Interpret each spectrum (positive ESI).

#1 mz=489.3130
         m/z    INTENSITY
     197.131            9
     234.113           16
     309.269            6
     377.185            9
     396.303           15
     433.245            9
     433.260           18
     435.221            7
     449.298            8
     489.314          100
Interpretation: The ion is C29H46O4P+. A better scan would help confirm this. Observed at 447 s.

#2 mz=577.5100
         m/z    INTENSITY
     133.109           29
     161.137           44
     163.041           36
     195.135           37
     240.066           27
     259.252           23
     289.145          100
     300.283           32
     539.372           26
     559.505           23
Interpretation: No confident match or formula. Observed at 450 s.

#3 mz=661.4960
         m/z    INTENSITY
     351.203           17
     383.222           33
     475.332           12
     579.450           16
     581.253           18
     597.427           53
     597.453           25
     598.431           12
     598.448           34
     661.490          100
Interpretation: No annotation. Observed at 447 s.

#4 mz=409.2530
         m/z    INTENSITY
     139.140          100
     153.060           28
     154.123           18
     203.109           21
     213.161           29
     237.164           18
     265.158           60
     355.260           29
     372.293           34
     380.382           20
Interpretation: Fragments with one fitting formula: 154.123 C9H16NO+. Observed at 449 s.

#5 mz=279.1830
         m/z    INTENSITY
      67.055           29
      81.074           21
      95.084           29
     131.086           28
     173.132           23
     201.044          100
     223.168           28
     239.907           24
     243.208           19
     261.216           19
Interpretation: Fragments with one fitting formula: 131.086 C10H11+, 67.055 C5H7+. Observed at 447 s.

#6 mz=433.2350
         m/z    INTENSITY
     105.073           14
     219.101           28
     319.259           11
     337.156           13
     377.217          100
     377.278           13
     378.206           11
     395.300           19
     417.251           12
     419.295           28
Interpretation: No confident match or formula. Observed at 448 s.

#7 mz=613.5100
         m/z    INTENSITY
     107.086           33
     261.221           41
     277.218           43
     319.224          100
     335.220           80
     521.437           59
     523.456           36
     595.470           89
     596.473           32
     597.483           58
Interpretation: Fragments with one fitting formula: 107.086 C8H11+. Observed at 448 s.

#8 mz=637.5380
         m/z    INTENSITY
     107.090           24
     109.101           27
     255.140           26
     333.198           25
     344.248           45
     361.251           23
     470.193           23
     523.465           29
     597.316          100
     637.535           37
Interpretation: Fragments with one fitting formula: 109.101 C8H13+. Observed at 447 s.

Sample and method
Source: Lecanicillium psalliotae
Mass spectrometer: Xevo TQ MS
Run details: medium: oats; strain: H35
Data set: L psaliote H35 pure compared on three substrates
Tags: Hyperparasite fungi
